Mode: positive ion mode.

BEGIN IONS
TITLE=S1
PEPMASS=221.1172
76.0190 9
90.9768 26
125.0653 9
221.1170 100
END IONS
Tentative composition C13H17O3+. May be an in-source fragment. Eluted at 28.7 min. Collision energy 21.

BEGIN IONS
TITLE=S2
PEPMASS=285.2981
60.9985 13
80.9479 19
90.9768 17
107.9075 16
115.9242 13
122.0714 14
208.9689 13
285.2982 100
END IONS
Tentative composition C18H38NO+. The selected precursor is its M+1 isotope peak. The spectrum may be mixed. Eluted at 28.7 min. Collision energy 21.

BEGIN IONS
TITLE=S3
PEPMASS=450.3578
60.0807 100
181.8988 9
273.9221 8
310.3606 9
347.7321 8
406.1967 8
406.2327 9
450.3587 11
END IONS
Tentative composition C27H48NO4+. A better scan would help confirm this. Eluted at 28.7 min. Collision energy 21.
Annotated peaks: m/z 450.3587 C27H48NO4+ precursor; m/z 60.0807 C3H10N+

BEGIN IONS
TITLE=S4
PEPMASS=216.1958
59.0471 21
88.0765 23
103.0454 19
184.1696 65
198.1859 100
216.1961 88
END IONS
Ion C12H26NO2+, likely [M+H]+ of C12H25NO2; structure open. Eluted at 28.7 min. Collision energy 21.
Annotated peaks: m/z 216.1961 C12H26NO2+ precursor; m/z 198.1859 C12H24NO+; m/z 184.1696 C11H22NO+; m/z 88.0765 C4H10NO+
Ranked candidates for C12H25NO2 [M+H]+: 2-[1-(2-methoxyethyl)-4,4-dimethylpiperidin-3-yl]ethanol, COCCN1CCC(C)(C)C(CCO)C1 5%; 8-morpholin-4-yloctan-1-ol, OCCCCCCCCN1CCOCC1 (in silico) 3%; something else 92%

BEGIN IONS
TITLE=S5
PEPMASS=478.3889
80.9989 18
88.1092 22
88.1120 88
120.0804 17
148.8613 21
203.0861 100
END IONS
Tentative composition C29H52NO4+. Eluted at 28.7 min. Collision energy 21.

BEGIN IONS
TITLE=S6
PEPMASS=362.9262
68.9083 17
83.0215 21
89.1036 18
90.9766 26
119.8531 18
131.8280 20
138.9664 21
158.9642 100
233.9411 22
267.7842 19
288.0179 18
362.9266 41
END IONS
Likely inorganic or metal-containing ion. Eluted at 28.7 min. Collision energy 21.

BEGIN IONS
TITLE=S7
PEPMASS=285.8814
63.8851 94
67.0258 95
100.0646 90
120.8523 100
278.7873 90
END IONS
Likely inorganic or metal-containing ion. The spectrum may be mixed. Eluted at 28.7 min. Collision energy 21.

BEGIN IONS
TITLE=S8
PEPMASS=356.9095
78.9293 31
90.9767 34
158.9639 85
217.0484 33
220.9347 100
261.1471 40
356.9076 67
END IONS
Likely inorganic or metal-containing ion. Eluted at 28.7 min. Collision energy 21.

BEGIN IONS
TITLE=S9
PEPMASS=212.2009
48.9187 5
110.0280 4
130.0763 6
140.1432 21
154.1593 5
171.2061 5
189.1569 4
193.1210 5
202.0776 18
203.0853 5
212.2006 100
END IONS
Tentative composition C13H26NO+. Eluted at 28.7 min. Collision energy 21.

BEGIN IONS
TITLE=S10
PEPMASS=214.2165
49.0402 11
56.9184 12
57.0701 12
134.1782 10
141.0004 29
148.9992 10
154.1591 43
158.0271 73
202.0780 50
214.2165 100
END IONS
Tentative composition C13H28NO+. The spectrum may be mixed. Eluted at 28.7 min. Collision energy 21.

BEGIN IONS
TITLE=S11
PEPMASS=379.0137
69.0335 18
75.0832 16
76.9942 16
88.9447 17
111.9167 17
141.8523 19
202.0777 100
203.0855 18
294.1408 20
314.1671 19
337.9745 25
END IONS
Likely inorganic or metal-containing ion. A better scan would help confirm this. The spectrum may be mixed. Eluted at 28.7 min. Collision energy 21.

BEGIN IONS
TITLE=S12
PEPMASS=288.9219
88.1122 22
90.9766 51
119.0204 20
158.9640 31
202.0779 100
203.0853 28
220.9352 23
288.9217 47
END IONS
Likely inorganic or metal-containing ion. Eluted at 28.8 min. Collision energy 21.

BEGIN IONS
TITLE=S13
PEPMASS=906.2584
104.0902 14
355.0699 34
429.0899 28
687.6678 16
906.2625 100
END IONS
Likely siloxane background ion. A better scan would help confirm this. Eluted at 28.8 min. Collision energy 21.

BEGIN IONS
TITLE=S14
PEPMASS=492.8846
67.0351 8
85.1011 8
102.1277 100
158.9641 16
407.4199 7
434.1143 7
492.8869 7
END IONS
No confident match or formula. The spectrum may be mixed. Eluted at 28.8 min. Collision energy 21.

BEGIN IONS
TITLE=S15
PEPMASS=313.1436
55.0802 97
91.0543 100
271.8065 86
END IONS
Ion C19H21O4+, likely [M+H]+ of C19H20O4; structure open. Eluted at 28.8 min. Collision energy 21.

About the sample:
Sample origin: Homo sapiens; human cytomegalovirus
Acquired on: Thermo Orbitrap Exploris 240
Material: cultured primary fibroblast cells
Treatment: HCMV infection with vehicle (water)
Time: 72 hours post infection
Method: positive mode, reversed phase C18
Strain: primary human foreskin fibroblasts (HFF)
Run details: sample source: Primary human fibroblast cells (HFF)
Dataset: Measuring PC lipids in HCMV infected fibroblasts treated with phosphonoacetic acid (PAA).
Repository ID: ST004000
